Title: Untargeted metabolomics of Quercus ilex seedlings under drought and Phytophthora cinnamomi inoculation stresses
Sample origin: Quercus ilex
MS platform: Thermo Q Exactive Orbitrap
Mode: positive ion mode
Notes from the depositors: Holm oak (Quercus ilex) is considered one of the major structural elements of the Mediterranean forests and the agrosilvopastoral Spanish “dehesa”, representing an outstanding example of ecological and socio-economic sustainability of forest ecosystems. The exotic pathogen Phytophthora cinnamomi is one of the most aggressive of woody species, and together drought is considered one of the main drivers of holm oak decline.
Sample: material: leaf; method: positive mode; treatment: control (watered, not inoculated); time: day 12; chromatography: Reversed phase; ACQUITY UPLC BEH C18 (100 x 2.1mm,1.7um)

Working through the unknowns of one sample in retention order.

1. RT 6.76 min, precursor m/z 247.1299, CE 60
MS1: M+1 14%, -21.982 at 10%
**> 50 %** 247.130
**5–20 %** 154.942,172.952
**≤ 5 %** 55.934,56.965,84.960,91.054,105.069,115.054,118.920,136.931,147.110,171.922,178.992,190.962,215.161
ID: Likely inorganic or metal-containing ion.

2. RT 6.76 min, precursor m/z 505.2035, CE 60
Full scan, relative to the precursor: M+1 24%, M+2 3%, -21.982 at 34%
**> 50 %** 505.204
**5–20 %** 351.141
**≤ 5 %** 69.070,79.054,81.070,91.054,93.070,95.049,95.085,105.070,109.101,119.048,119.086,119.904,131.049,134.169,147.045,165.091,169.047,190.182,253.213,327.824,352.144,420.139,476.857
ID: Ion formula probably C24H34NaO10+.
Assigned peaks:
505.204 C24H34NaO10+ (precursor)
420.139 C19H25NaO9+•
351.141 C16H24NaO7+ loss of C8H10O3
169.047 C6H10NaO4+
165.091 C10H13O2+
147.045 C9H7O2+
131.049 C9H7O+
119.086 C9H11+
119.048 C8H7O+
109.101 C8H13+
105.070 C8H9+
95.085 C7H11+
95.049 C6H7O+
93.070 C7H9+
91.054 C7H7+
81.070 C6H9+
79.054 C6H7+
69.070 C5H9+

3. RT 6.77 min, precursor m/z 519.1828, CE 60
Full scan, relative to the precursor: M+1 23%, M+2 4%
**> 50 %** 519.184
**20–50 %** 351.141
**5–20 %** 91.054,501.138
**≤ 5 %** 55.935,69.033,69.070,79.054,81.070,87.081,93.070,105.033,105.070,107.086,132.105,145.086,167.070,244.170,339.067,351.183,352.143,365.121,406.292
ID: Ion formula probably C24H32NaO11+.
Assigned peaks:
519.184 C24H32NaO11+ (precursor)
365.121 C16H22NaO8+ loss of C8H10O3
351.141 C16H24NaO7+ loss of C8H8O4
167.070 C9H11O3+
145.086 C7H13O3+
107.086 C8H11+
105.070 C8H9+
105.033 C7H5O+
93.070 C7H9+
91.054 C7H7+
87.081 C5H11O+
81.070 C6H9+
79.054 C6H7+
69.070 C5H9+
69.033 C4H5O+

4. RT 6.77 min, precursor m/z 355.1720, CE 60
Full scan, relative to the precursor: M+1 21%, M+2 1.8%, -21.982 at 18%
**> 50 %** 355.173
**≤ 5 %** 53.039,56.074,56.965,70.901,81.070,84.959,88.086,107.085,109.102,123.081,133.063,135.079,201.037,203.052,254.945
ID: The ion is C16H28NaO7+. This ion alone may not settle the call.

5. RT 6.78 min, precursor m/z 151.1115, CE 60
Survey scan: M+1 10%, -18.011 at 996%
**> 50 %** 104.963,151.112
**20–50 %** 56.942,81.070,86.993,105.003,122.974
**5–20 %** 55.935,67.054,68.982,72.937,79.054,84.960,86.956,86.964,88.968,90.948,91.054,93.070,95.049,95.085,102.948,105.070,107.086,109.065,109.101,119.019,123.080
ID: The ion is C10H15O+. Some main peaks are unassigned, so the spectrum may be mixed.

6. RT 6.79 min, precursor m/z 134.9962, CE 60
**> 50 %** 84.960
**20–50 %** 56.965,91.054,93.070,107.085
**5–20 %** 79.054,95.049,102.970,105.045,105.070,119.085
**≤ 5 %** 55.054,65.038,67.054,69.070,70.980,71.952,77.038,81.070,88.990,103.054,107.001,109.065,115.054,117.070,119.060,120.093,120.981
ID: Probably not a sample metabolite as such: calcium adduct ion, CaC2H7O4+. The spectrum may be mixed.

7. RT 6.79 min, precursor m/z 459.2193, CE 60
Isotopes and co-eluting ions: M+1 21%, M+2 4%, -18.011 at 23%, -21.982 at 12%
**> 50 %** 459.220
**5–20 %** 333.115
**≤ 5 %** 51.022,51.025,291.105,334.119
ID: Formula candidates: C26H35O5S+ (51% of fragment height); C20H36NaO10+ (51% of fragment height).

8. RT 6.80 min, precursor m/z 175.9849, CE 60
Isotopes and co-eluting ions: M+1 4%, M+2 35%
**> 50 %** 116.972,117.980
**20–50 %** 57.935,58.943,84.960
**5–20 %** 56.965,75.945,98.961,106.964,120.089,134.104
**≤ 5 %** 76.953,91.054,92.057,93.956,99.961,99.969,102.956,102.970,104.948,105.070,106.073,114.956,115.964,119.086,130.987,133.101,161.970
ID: Likely inorganic or metal-containing ion.

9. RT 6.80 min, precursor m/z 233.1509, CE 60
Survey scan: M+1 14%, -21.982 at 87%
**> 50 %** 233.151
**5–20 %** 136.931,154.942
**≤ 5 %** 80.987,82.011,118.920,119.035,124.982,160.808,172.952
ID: Likely inorganic or metal-containing ion. A better scan would help confirm this.

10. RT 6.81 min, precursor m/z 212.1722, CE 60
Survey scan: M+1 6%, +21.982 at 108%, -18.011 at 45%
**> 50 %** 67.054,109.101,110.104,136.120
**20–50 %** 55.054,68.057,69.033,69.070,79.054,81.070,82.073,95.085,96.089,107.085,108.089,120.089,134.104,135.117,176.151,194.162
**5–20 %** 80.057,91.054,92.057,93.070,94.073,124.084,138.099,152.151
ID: The ion is C13H23O2+. What was isolated is the M+1 isotope of that ion.

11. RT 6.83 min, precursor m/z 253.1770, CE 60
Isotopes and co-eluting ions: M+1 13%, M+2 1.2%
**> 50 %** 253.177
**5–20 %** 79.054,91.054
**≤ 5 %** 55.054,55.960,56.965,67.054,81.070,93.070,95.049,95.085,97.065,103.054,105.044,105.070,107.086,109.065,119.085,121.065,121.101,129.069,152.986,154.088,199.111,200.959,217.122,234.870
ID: Low-mass fragments fit 55.054 C4H7+.

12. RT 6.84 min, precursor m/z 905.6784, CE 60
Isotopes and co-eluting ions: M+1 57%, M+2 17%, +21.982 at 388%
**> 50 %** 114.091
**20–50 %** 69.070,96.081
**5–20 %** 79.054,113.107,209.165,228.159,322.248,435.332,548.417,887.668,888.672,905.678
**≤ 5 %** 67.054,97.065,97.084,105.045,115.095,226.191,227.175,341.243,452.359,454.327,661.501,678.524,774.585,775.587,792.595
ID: Mass differences fit H2O to 887.668. Low-mass fragments fit 114.091 C6H12NO+, 113.107 C6H13N2+, 96.081 C6H10N+, 79.054 C6H7+, 69.070 C5H9+.

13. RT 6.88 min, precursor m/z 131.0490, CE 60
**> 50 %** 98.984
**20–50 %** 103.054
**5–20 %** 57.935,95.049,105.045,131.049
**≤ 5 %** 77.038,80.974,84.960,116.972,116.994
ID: Ion formula probably C9H7O+. Some main peaks are unassigned, so the spectrum may be mixed. The spectrum may be mixed.

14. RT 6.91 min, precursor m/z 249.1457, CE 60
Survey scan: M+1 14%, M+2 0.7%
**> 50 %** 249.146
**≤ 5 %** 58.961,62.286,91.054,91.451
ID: The ion is C13H22NaO3+. This ion alone may not settle the call.

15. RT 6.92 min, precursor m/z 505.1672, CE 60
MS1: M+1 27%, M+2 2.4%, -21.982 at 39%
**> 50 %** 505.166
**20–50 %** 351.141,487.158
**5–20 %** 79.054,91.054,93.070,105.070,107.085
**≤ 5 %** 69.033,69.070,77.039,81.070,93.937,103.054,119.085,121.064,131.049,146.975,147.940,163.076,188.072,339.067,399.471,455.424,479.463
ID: Ion formula probably C23H30NaO11+.
Assigned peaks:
505.166 C23H30NaO11+ (precursor)
487.158 C23H28NaO10+ loss of H2O
351.141 C16H24NaO7+ loss of C7H6O4
131.049 C9H7O+
121.064 C8H9O+
119.085 C9H11+
107.085 C8H11+
105.070 C8H9+
103.054 C8H7+
93.070 C7H9+
91.054 C7H7+
81.070 C6H9+
79.054 C6H7+
77.039 C6H5+
69.070 C5H9+
69.033 C4H5O+
